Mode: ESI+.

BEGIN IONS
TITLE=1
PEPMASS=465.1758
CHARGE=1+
57.0705 106 C4H9+
74.0971 999
75.1003 114
83.0497 119 C5H7O+
93.0707 117 C7H9+
95.0857 103 C7H11+
105.0701 113 C8H9+
107.0861 107 C8H11+
109.0650 166 C7H9O+
123.0806 106 C8H11O+
133.1015 100 C10H13+
145.1005 103
149.0594 114 C9H9O2+
149.0965 151 C10H13O+
159.0814 122 C11H11O+
159.1170 100 C12H15+
161.0963 126 C11H13O+
169.1011 130 C13H13+
213.0909 108 C14H13O2+
241.1216 105
253.1227 132 C17H17O2+
257.1177 116 C16H17O3+
271.1344 106 C17H19O3+
281.1157 129
299.1268 118
299.1631 117
447.1721 118
465.1713 417
END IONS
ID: Ion formula probably C23H29O10+. Elutes at 340 s.

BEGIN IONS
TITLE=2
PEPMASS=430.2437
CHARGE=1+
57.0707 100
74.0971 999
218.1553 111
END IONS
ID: Tentative formulas, best first: C21H36NO8+ (79% of fragment height). If C21H36NO8+: fragments: 218.1553 C14H20NO+, 57.0707 C4H9+. Elutes at 354 s.

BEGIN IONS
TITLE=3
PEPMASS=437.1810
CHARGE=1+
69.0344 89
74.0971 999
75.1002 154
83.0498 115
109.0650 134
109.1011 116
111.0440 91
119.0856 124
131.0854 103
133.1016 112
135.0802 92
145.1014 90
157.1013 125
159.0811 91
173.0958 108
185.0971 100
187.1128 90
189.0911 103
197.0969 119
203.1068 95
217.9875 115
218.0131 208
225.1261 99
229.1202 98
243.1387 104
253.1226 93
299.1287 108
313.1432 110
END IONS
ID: Low-mass fragments fit 145.1014 C11H13+, 133.1016 C10H13+, 119.0856 C9H11+, 109.0650 C7H9O+, 83.0498 C5H7O+, 74.0971 C4H12N+. Elutes at 376 s.

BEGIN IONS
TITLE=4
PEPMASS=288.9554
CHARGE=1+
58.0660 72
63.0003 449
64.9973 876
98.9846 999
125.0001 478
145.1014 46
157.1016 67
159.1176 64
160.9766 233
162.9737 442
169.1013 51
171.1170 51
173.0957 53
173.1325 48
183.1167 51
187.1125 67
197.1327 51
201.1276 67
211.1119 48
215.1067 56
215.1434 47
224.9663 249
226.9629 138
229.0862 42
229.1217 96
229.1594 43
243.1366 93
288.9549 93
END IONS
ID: Unknown. Elutes at 401 s.

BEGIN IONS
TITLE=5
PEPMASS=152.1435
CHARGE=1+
67.0551 54 C5H7+ (C5H11N lost)
69.0703 86 C5H9+ (C5H9N lost)
79.0549 52 C6H7+ (C4H11N lost)
81.0702 75 C6H9+ (C4H9N lost)
82.0659 70 C5H8N+ (C5H10 lost)
85.8976 57
90.0438 54
93.0702 133 C7H9+ (C3H9N lost)
95.0859 69 C7H11+ (C3H7N lost)
96.0815 129 C6H10N+ (C4H8 lost)
101.0254 109
107.0860 131 C8H11+ (C2H7N lost)
110.0973 64 C7H12N+ (C3H6 lost)
119.0362 58
124.0760 64
129.0209 291
135.1171 123 C10H15+ (NH3 lost)
147.0304 101
152.1435 999 precursor
END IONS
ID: Ion formula C10H18N+; adduct and structure open. Elutes at 405 s.

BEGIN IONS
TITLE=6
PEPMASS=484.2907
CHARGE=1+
57.0706 102 C4H9+
59.0499 115 C3H7O+
74.0970 999 C4H12N+
END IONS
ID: Ion formula probably C25H42NO8+. This ion alone may not settle the call. Elutes at 424 s.

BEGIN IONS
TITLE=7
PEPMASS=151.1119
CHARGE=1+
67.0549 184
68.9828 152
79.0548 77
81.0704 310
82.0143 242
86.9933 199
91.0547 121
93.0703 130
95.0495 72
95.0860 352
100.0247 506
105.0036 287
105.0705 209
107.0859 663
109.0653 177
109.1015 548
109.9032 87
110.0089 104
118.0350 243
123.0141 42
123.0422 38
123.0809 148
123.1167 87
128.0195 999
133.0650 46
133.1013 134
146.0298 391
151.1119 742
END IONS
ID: Ion formula C10H15O+; adduct and structure open. Elutes at 446 s.

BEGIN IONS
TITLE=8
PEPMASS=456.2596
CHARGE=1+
57.0706 122 C4H9+
59.0499 162 C3H7O+
74.0970 999 C4H12N+
END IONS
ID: Ion formula probably C23H38NO8+. This ion alone may not settle the call. Elutes at 448 s.

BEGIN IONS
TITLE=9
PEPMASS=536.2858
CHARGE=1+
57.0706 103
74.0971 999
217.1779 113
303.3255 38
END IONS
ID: Low-mass fragments fit 74.0971 C4H12N+. Tentative formulas, best first: C28H42NO9+ (57% of fragment height). Elutes at 454 s.

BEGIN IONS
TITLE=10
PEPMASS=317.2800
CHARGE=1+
57.0706 77 C4H9+
74.0971 999 C4H12N+
105.0702 82 C8H9+
107.0858 112 C8H11+
143.0855 78 C11H11+
145.1012 90 C11H13+
157.1018 96 C12H13+
159.1172 105 C12H15+
161.0962 67 C11H13O+
169.1013 95
171.1172 106 C13H15+
183.1170 136
185.1318 75
187.1120 73
197.1321 90
211.1123 104
211.1479 120
215.1070 90
225.1271 79
229.1229 101
239.1432 88
243.1006 77
243.1375 154
257.1183 120
257.1538 103
271.1355 76
271.1686 172
299.1637 114
END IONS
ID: Ion formula probably C17H37N2O3+. This ion alone may not settle the call. Elutes at 458 s.

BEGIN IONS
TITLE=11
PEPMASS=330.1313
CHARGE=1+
74.0971 50 C4H12N+
81.0316 134 C3H6NaO+
145.0260 39
148.1122 33
150.0527 999 C6H9NNaO2+
208.0947 271 C9H15NNaO3+
330.1316 948 precursor
END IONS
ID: Ion formula probably C16H21NNaO5+. Elutes at 464 s.

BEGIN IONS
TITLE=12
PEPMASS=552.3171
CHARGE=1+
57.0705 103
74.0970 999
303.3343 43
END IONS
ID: Low-mass fragments fit 74.0970 C4H12N+, 57.0705 C4H9+. Tentative formulas, best first: C29H46NO9+ (80% of fragment height). Elutes at 467 s.

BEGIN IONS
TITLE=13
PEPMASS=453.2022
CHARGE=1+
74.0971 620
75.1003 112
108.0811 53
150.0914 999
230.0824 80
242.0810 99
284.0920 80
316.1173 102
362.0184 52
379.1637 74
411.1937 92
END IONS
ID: Low-mass fragments fit 150.0914 C9H12NO+, 108.0811 C7H10N+, 74.0971 C4H12N+. Elutes at 479 s.

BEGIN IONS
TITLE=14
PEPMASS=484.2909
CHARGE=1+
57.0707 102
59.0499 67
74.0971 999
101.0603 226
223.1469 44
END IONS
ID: Tentative formulas, best first: C25H42NO8+ (52% of fragment height). If C25H42NO8+: fragments: 101.0603 C5H9O2+, 59.0499 C3H7O+, 57.0707 C4H9+. Elutes at 481 s.

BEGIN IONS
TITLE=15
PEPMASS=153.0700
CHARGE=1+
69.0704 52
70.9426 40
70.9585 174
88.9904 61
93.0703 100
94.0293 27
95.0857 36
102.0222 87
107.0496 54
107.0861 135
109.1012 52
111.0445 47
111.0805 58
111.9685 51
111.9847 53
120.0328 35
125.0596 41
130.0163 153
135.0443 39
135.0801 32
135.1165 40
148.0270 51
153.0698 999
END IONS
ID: Ion formula C12H9+; adduct and structure open. May be an in-source fragment. Elutes at 484 s.

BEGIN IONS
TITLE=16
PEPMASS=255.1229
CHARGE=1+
55.0187 41 C3H3O+
57.0707 111 C4H9+
67.0549 45 C5H7+
69.0705 103 C5H9+
71.0862 63 C5H11+
72.0814 40
81.0706 39
83.0861 53 C6H11+
87.0446 78 C4H7O2+
93.0704 47 C7H9+
95.0859 104 C7H11+
101.0237 61 C4H5O3+
107.0859 94 C8H11+
109.1013 42 C8H13+
111.0444 121 C6H7O2+
115.0394 436 C5H7O3+
121.1013 69 C9H13+
139.0397 93 C7H7O3+
139.1122 46 C9H15O+
149.0963 171 C10H13O+
167.0342 91 C8H7O4+ (C5H12O lost)
167.1069 327 C10H15O2+ (C3H4O3 lost)
177.0914 135 C11H13O2+ (C2H6O3 lost)
195.1018 999 C11H15O3+ (C2H4O2 lost)
209.1331 48
209.2095 44
223.0965 70 C12H15O4+ (CH4O lost)
227.1271 40
END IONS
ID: Ion C13H19O5+, likely [M+H]+ of C13H18O5; structure open. Elutes at 492 s.

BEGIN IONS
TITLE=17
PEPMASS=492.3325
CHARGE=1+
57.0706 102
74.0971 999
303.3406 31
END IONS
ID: Low-mass fragments fit 74.0971 C4H12N+. Tentative formulas, best first: C28H46NO6+ (44% of fragment height). Elutes at 513 s.

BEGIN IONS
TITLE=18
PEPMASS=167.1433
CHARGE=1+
55.0549 167 C4H7+
57.0342 84 C3H5O+
57.0705 40
67.0550 113 C5H7+
69.0705 447 C5H9+ (C6H10O lost)
71.0497 90 C4H7O+ (C7H12 lost)
79.0546 73 C6H7+ (C5H12O lost)
81.0705 228 C6H9+ (C5H10O lost)
83.0494 49 C5H7O+ (C6H12 lost)
83.0861 384 C6H11+ (C5H8O lost)
84.9603 999
85.0652 54 C5H9O+ (C6H10 lost)
93.0704 293 C7H9+ (C4H10O lost)
95.0860 165 C7H11+ (C4H8O lost)
97.0651 142 C6H9O+ (C5H10 lost)
97.1015 54 C7H13+ (C4H6O lost)
102.9708 110
107.0859 289 C8H11+ (C3H8O lost)
109.1014 138 C8H13+ (C3H6O lost)
111.0807 127 C7H11O+ (C4H8 lost)
119.0895 42
121.1014 187 C9H13+ (C2H6O lost)
123.1170 54 C9H15+ (C2H4O lost)
125.0956 42
125.9860 33
143.9970 39
149.1326 507 C11H17+ (H2O lost)
167.1430 474 precursor
END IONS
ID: Ion formula C11H19O+; adduct and structure open. Elutes at 514 s.

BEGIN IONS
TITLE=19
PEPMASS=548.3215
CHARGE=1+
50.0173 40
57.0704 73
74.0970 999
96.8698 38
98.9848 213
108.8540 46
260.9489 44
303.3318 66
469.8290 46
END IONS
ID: Low-mass fragments fit 74.0970 C4H12N+, 57.0704 C4H9+. Elutes at 524 s.

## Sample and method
Source given for the study: environmental samples
Mass spectrometer: Q Exactive HF
Preparation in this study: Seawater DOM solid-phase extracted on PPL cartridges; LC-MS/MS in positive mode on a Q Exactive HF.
Run details: extract: PPL solid-phase extraction; material: seawater dissolved organic matter; method: LC-MS/MS positive mode, Q Exactive HF; setting: ocean cast 43
Project: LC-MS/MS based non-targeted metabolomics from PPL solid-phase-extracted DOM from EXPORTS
Keywords: DOM, LC-MS/MS
